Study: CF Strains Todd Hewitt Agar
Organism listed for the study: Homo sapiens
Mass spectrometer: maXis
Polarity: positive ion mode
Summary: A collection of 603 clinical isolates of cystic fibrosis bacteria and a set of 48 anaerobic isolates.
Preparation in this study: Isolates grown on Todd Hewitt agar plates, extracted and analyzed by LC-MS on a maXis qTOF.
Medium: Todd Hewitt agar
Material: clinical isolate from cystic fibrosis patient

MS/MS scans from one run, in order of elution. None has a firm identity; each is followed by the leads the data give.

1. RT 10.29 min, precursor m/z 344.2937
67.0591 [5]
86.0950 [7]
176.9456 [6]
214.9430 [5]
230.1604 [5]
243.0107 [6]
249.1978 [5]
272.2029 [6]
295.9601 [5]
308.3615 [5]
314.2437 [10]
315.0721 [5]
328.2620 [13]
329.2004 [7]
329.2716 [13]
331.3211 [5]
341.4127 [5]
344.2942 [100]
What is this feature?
Peaks explained: 328.2620 C22H34NO+, 86.0950 C5H12N+. Best ion formula, uncertain: C23H38NO+.

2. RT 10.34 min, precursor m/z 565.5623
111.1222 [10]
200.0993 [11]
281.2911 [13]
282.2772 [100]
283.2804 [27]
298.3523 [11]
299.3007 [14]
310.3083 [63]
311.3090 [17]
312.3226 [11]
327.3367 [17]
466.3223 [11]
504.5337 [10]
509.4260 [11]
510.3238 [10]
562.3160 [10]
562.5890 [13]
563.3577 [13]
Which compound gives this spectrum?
Tentatively N-[2-(hexadecanoylamino)ethyl]octadecanamide, CCCCCCCCCCCCCCCCCC(=O)NCCNC(=O)CCCCCCCCCCCCCCC or a related isomer (C36H72N2O2, [M+H]+). A better scan would help confirm this.
Candidates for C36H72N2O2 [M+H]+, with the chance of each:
- N-[2-(hexadecanoylamino)ethyl]octadecanamide, CCCCCCCCCCCCCCCCCC(=O)NCCNC(=O)CCCCCCCCCCCCCCC: 68%
- something else: 32%

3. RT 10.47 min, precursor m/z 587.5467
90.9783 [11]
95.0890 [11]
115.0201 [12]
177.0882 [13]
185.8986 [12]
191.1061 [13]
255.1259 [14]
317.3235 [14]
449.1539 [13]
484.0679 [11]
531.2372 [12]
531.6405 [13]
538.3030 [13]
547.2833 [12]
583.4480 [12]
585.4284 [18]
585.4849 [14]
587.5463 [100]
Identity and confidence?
Best ion formula, uncertain: C36H72N2NaO2+. This ion alone may not settle the call. Some main peaks are unassigned, so the spectrum may be mixed.

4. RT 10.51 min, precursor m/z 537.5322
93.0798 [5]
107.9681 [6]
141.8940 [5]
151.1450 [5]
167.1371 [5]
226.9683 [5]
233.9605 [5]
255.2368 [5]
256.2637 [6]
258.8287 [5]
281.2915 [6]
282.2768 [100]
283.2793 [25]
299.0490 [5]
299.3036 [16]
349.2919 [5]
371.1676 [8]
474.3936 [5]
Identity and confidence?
C34H69N2O2+; most likely C34H68N2O2 as [M+H]+. No structure assigned. A better scan would help confirm this.
Candidates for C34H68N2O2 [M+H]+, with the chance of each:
- N-[2-(hexadecanoylamino)ethyl]hexadecanamide, CCCCCCCCCCCCCCCC(=O)NCCNC(=O)CCCCCCCCCCCCCCC: 15%
- something else: 85%

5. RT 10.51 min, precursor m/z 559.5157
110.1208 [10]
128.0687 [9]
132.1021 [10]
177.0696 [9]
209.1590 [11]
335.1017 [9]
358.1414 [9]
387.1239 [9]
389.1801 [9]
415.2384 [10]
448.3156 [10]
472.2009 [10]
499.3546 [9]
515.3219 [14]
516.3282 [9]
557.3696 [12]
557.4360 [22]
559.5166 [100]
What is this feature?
Best ion formula, uncertain: C34H68N2NaO2+. This ion alone may not settle the call.

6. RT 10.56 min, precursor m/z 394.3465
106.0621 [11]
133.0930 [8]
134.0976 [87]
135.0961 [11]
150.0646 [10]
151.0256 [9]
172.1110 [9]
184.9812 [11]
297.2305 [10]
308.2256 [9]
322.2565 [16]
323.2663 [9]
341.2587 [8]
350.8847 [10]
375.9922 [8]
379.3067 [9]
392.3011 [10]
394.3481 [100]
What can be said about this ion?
Best ion formula, uncertain: C28H44N+.

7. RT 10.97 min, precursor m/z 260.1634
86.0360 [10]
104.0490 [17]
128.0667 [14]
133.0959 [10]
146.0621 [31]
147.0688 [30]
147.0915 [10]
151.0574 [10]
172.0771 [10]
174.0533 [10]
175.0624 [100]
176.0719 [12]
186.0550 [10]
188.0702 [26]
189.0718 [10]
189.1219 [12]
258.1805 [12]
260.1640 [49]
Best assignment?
Fragments: 188.0702 C11H10NO2+, 104.0490 C7H6N+. Likely 2-heptyl-3-hydroxy-4(1H)-Quinolone, CCCCCCCc1nc2ccccc2c(O)c1O or a close isomer (C16H21NO2, [M+H]+). Likely class: Quinolines and derivatives.
Candidates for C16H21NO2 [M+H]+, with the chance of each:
- 2-heptyl-3-hydroxy-4(1H)-Quinolone, CCCCCCCc1nc2ccccc2c(O)c1O: 43%
- something else: 57%

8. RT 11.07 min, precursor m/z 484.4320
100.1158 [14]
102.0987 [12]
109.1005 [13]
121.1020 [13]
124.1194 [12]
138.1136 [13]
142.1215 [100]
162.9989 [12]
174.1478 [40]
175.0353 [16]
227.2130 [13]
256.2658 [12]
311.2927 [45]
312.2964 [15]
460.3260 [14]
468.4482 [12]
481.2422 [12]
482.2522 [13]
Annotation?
Best ion formula, uncertain: C29H58NO4+. A better scan would help confirm this.
